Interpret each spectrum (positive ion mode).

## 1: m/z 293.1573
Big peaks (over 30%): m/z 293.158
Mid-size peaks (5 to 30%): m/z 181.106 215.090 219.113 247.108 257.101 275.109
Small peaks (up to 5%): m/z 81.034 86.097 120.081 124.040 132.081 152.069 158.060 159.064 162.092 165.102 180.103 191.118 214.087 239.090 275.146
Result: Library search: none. No confident formula. By mass alone: 124.040 C6H6NO2+, 120.081 C8H10N+, 86.097 C5H12N+, 81.034 C5H5O+. Often a marker: 120.081 (phenylalanine immonium); isomers are possible. Retention time: 429 s.

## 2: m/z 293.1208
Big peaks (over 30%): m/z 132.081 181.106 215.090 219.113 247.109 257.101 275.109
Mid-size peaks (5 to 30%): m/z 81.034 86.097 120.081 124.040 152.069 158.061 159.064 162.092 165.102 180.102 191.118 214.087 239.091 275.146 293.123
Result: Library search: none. No confident formula. Mass differences fit 2 H2O to 257.101, 3 H2O to 239.091. By mass alone: 124.040 C6H6NO2+, 86.097 C5H12N+, 81.034 C5H5O+. Retention time: 429 s.

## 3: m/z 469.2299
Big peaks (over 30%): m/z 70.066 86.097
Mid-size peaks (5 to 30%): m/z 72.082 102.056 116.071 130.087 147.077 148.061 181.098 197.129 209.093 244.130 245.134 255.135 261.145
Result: Likely formula C21H32N4O8 ([M+H]+, ion C21H33N4O8+). Retention time: 430 s.
Assigned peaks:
m/z 261.145 C11H21N2O5+
m/z 255.135 C12H19N2O4+
m/z 245.134 C19H17+
m/z 244.130 C10H18N3O4+
m/z 209.093 C10H13N2O3+
m/z 197.129 C10H17N2O2+
m/z 181.098 C9H13N2O2+
m/z 148.061 C5H10NO4+
m/z 147.077 C5H11N2O3+
m/z 130.087 C6H12NO2+
m/z 116.071 C5H10NO2+
m/z 102.056 C4H8NO2+
m/z 86.097 C5H12N+
m/z 72.082 C4H10N+
m/z 70.066 C4H8N+

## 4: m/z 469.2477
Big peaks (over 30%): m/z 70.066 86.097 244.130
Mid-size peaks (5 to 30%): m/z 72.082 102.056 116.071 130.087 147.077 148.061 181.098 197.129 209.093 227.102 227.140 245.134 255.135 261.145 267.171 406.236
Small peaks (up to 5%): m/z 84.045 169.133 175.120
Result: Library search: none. Candidate ion formulas, none certain: C22H37N4O5S+ 0.22. By mass alone: 148.061 C5H10NO4+, 147.077 C5H11N2O3+, 130.087 C6H12NO2+, 116.071 C5H10NO2+, 102.056 C4H8NO2+, 86.097 C5H12N+, 72.082 C4H10N+, 70.066 C4H8N+. Often a marker: 86.097 (leucine or isoleucine immonium), 70.066 (proline immonium); isomers are possible. Retention time: 431 s.

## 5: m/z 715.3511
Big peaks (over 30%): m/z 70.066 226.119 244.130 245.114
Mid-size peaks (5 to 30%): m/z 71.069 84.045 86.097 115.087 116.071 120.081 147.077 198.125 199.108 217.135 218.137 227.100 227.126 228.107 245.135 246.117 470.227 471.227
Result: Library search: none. No confident formula. By mass alone: 147.077 C5H11N2O3+, 120.081 C8H10N+, 116.071 C5H10NO2+, 115.087 C5H11N2O+, 86.097 C5H12N+, 84.045 C4H6NO+, 70.066 C4H8N+. Often a marker: 70.066 (proline immonium); isomers are possible. Retention time: 432 s.

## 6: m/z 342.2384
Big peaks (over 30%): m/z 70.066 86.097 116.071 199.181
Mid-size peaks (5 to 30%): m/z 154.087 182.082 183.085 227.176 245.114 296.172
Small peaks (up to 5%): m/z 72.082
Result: Tentatively Ile-Ile-Pro, CCC(C)C(N)C(=O)NC(C(=O)N1CCCC1C(=O)O)C(C)CC or a related isomer (C17H31N3O4, [M+H]+). Likely class: Carboxylic acids and derivatives. Retention time: 432 s.
Ranked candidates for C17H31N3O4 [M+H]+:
Ile-Ile-Pro, CCC(C)C(N)C(=O)NC(C(=O)N1CCCC1C(=O)O)C(C)CC: 25%
Ile-Leu-Pro, CCC(C)C(N)C(=O)NC(CC(C)C)C(=O)N1CCCC1C(=O)O: 8%
Leu-Ile-Pro, CCC(C)C(NC(=O)C(N)CC(C)C)C(=O)N1CCCC1C(=O)O: 5%
Leu-Leu-Pro, CC(C)CC(N)C(=O)NC(CC(C)C)C(=O)N1CCCC1C(=O)O: 5%
something else: 57%
Assigned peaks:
m/z 227.176 C12H23N2O2+
m/z 199.181 C11H23N2O+
m/z 182.082 C9H12NO3+
m/z 154.087 C8H12NO2+
m/z 116.071 C5H10NO2+
m/z 86.097 C5H12N+
m/z 72.082 C4H10N+
m/z 70.066 C4H8N+

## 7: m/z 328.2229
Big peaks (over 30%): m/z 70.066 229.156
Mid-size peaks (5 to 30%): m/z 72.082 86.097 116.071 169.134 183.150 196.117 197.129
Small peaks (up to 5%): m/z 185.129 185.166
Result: Tentatively Diprotin B, CC(C)CC(NC(=O)C1CCCN1C(=O)C(N)C(C)C)C(=O)O or a related isomer (C16H29N3O4, [M+H]+). Likely class: Carboxylic acids and derivatives. Retention time: 432 s.
Ranked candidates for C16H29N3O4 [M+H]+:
Diprotin B, CC(C)CC(NC(=O)C1CCCN1C(=O)C(N)C(C)C)C(=O)O: 30%
CCC(C)C(NC(=O)C1CCCN1C(=O)C(N)C(C)C)C(=O)O: 11%
something else: 59%
Assigned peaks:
m/z 229.156 C11H21N2O3+ (C5H9NO lost)
m/z 197.129 C10H17N2O2+
m/z 185.166 C10H21N2O+
m/z 185.129 C9H17N2O2+
m/z 183.150 C10H19N2O+
m/z 169.134 C9H17N2O+
m/z 116.071 C5H10NO2+
m/z 86.097 C5H12N+
m/z 72.082 C4H10N+
m/z 70.066 C4H8N+

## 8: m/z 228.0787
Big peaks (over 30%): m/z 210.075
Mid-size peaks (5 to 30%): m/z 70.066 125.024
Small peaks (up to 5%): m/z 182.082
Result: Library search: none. No confident formula. By mass alone: 70.066 C4H8N+. Retention time: 433 s.

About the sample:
Source given for the study: cereal vinegar sediment (food)
Mass spectrometer: Q Exactive HF-X
Method: positive mode, HSS T3, Q Exactive HF-X
Material: cereal vinegar sediment
Extract: 80% methanol
Dataset: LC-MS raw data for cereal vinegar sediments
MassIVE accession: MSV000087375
